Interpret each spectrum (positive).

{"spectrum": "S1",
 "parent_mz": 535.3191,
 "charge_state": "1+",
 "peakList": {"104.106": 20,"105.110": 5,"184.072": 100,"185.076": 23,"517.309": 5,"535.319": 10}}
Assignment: Probably PC 18:2, C26H48NO8P, as [M+H]+. The selected precursor is its M+1 isotope peak. (p = 0.77). Retention 1.1 min. CE 27.

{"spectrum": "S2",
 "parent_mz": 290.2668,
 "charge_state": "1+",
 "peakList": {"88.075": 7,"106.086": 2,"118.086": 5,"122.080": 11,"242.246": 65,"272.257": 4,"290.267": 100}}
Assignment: Likely formula C16H35NO3 ([M+H]+, ion C16H36NO3+). Likely class: Organonitrogen compounds. (p = 0.79). Retention 1.2 min. CE 27.
Possible structures for C16H35NO3 [M+H]+ (probability): N,N-bis(2-hydroxyethyl)dodecan-1-amine oxide, CCCCCCCCCCCC[N+]([O-])(CCO)CCO, p=0.46 | not listed, p=0.54

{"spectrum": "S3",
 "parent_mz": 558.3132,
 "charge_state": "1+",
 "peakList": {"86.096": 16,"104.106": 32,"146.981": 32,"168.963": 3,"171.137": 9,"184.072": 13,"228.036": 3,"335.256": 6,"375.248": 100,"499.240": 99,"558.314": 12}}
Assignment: A weak lead: LPC 18:2;O, C26H50NO8P, [M+Na]+. Another ion of the same compound would help confirm this. (p = 0.86). Retention 1.0 min. CE 27.

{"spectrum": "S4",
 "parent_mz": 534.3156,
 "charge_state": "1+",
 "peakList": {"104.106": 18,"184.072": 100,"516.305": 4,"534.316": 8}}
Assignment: Probably PC 18:2, C26H48NO8P, as [M+H]+. (p = 0.88). Retention 1.1 min. CE 27.

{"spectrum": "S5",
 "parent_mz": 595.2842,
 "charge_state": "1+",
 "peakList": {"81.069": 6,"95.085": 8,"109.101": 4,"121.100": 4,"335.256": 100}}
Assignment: A weak lead: LPI 18:3, C27H47O12P, [M+H]+. A better scan would help confirm this. (p = 0.66). Retention 1.2 min. CE 27.

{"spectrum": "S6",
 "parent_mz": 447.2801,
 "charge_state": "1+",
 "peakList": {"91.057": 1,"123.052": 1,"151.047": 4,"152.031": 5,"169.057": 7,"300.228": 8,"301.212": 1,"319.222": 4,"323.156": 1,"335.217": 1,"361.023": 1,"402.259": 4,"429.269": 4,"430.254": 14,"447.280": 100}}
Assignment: Best ion formula, uncertain: C23H40N2NaO5+. Another ion of the same compound would help confirm this. (p = 0.81). Retention 1.2 min. CE 27.

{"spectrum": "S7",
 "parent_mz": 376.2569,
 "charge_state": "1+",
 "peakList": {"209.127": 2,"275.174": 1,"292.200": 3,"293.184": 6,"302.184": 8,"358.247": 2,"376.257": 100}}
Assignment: Likely formula C21H33N3O3 ([M+H]+, ion C21H34N3O3+). A better scan would help confirm this. (p = 0.89). Retention 1.0 min. CE 27.
Possible structures for C21H33N3O3 [M+H]+ (probability): CC(C)(C)C(=O)Nc1cc(NC(=O)C(C)(C)C)cc(NC(=O)C(C)(C)C)c1, p=0.45 | N-[3,5-bis(2-methylbutanoylamino)phenyl]-2-methylbutanamide, CCC(C)C(=O)Nc1cc(NC(=O)C(C)CC)cc(NC(=O)C(C)CC)c1, p=0.08 | CC(C)(C)C(=O)Nc1ccc(NC(=O)C(C)(C)C)c(NC(=O)C(C)(C)C)c1, p=0.03 | not listed, p=0.44

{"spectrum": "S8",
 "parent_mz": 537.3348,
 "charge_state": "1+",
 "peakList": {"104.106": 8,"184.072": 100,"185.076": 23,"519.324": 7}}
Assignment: A weak lead: LPC 18:2;O, C26H50NO8P, [M+H]+. The selected precursor is its M+1 isotope peak. (p = 0.85). Retention 1.0 min. CE 27.

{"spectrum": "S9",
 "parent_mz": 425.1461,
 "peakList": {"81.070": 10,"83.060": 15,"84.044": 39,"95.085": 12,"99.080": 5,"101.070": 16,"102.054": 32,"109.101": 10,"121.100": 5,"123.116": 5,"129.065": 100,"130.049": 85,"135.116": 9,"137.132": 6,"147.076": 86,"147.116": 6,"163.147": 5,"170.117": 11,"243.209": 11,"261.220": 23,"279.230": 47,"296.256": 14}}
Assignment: Best ion formula, uncertain: C21H26KN2O5+. Another ion of the same compound would help confirm this. (p = 0.74) The spectrum may be mixed. Retention 1.2 min. CE 27.

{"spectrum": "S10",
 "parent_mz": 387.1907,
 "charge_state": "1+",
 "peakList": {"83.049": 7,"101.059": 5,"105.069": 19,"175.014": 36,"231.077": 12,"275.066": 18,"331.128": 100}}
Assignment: Best ion formula, uncertain: C21H27N2O5+. (p = 0.76). Retention 1.2 min. CE 27.

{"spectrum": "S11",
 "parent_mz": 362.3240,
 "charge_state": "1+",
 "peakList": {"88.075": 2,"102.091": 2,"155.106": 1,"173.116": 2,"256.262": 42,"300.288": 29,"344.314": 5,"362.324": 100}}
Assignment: Best ion formula, uncertain: C20H44NO4+. (p = 0.73). Retention 1.1 min. CE 27.

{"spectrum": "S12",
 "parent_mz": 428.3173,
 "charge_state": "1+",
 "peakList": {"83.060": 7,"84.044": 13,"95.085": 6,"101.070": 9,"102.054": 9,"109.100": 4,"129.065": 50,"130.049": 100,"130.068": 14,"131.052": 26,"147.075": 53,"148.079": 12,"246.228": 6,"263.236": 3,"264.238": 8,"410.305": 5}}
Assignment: Best ion formula, uncertain: C23H43N2O5+. The selected precursor is its M+1 isotope peak. (p = 0.67). Retention 1.1 min. CE 27.

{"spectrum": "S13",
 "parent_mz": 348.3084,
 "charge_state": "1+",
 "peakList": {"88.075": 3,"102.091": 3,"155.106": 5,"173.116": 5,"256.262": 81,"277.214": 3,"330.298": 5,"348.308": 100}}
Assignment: Best ion formula, uncertain: C19H42NO4+. (p = 0.67). Retention 1.0 min. CE 27.

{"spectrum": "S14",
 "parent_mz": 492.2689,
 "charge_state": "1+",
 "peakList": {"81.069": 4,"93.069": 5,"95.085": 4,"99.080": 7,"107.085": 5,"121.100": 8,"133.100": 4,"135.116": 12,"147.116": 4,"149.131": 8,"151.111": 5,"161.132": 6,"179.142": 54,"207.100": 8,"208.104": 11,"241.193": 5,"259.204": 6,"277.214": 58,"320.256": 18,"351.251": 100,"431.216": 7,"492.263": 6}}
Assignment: A weak lead: LPE 18:3;O, C23H42NO8P, [M+H]+. (p = 0.67). Retention 1.0 min. CE 27.

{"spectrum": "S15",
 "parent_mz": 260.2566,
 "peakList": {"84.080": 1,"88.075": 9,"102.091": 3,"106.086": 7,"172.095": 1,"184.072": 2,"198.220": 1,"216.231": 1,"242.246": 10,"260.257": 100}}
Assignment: Likely formula C15H33NO2 ([M+H]+, ion C15H34NO2+). (p = 0.77). Retention 1.0 min. CE 27.
Possible structures (probability): Pentadecanoic acid, CCCCCCCCCCCCCCC(=O)O as [M+NH4]+, p=0.11 | 2-[2-hydroxyethyl(undecyl)amino]ethanol, CCCCCCCCCCCN(CCO)CCO as [M+H]+ (in silico), p=0.08 | not listed, p=0.81

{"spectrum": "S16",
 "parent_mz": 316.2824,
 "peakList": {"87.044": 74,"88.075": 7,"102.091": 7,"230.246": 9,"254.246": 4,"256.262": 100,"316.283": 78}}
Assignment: Tentatively 2-[dodecyl(2-hydroxyethyl)amino]ethyl acetate, CCCCCCCCCCCCN(CCO)CCOC(C)=O or a related isomer (C18H37NO3, [M+H]+). (p = 0.59). Retention 1.2 min. CE 27.
Possible structures for C18H37NO3 [M+H]+ (probability): 2-[dodecyl(2-hydroxyethyl)amino]ethyl acetate, CCCCCCCCCCCCN(CCO)CCOC(C)=O, p=0.59 | not listed, p=0.41

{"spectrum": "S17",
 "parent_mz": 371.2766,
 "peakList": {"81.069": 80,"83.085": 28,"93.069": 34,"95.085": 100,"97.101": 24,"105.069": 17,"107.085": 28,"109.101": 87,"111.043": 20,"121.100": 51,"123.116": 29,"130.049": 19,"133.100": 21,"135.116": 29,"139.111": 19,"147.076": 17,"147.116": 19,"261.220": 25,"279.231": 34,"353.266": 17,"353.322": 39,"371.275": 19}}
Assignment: Best ion formula, uncertain: C21H39O5+. (p = 0.77). Retention 1.2 min. CE 27.

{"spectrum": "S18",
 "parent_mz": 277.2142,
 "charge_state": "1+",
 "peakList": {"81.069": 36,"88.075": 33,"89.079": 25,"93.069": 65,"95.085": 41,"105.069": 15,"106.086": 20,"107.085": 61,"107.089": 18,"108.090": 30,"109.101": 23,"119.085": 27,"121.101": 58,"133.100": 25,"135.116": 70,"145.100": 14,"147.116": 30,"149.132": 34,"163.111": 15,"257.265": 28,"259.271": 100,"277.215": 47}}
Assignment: Best ion formula, uncertain: C18H29O2+. (p = 0.80). Retention 1.1 min. CE 27.

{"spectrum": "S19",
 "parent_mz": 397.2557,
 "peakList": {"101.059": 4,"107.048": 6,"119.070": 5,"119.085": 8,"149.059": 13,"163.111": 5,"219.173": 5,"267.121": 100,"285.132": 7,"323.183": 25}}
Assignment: Likely CC(C)(C)c1cc(CCC(=O)OCC(CO)(CO)CO)cc(C(C)(C)C)c1O (C22H36O6, [M+H]+). (p = 0.74). Retention 1.2 min. CE 27.
Possible structures for C22H36O6 [M+H]+ (probability): CC(C)(C)c1cc(CCC(=O)OCC(CO)(CO)CO)cc(C(C)(C)C)c1O, p=0.74 | not listed, p=0.26

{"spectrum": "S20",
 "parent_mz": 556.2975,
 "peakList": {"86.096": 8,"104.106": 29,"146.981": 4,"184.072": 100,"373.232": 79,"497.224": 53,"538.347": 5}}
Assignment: Best ion formula, uncertain: C26H48NNaO8P+. Likely class: Glycerophospholipids. Another ion of the same compound would help confirm this. (p = 0.89). Retention 1.0 min. CE 27.

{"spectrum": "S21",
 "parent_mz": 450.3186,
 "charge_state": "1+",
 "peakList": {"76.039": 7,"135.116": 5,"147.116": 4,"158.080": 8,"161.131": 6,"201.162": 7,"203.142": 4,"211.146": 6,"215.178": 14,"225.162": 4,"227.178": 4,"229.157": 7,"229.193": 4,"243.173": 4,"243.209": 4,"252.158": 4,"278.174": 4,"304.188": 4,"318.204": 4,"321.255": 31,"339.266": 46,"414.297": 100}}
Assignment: Tentatively glycodeoxycholic acid, CC(CCC(=O)NCC(=O)O)C1CCC2C3CCC4CC(O)CCC4(C)C3CC(O)C12C (C26H43NO5, [M+H]+). Likely class: Steroids and steroid derivatives. (p = 0.53). Retention 1.2 min. CE 27.
Possible structures for C26H43NO5 [M+H]+ (probability): glycodeoxycholic acid, CC(CCC(=O)NCC(=O)O)C1CCC2C3CCC4CC(O)CCC4(C)C3CC(O)C12C, p=0.53 | not listed, p=0.47

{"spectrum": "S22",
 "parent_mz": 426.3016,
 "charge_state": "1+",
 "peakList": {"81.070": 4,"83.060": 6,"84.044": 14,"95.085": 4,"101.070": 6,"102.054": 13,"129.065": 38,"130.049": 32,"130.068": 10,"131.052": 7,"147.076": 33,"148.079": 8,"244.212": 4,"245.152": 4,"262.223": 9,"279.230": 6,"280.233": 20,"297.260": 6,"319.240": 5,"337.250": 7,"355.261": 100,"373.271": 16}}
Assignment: Best ion formula, uncertain: C23H41N2O5+. The selected precursor is its M+1 isotope peak. (p = 0.60). Retention 1.2 min. CE 27.

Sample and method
Source: Helicoverpa armigera
Mass spectrometer: Thermo Fusion Tribrid Orbitrap
Sample metadata: method: positive mode; material: whole larvae; medium: artificial diet; time: mid response (12-24 h); treatment: artificial diet with rCanPI-7 protease inhibitor; chromatography: Reversed phase; ACQUITY UPLC HSS T3 (100 x 2.1mm,1.8um)
Dataset: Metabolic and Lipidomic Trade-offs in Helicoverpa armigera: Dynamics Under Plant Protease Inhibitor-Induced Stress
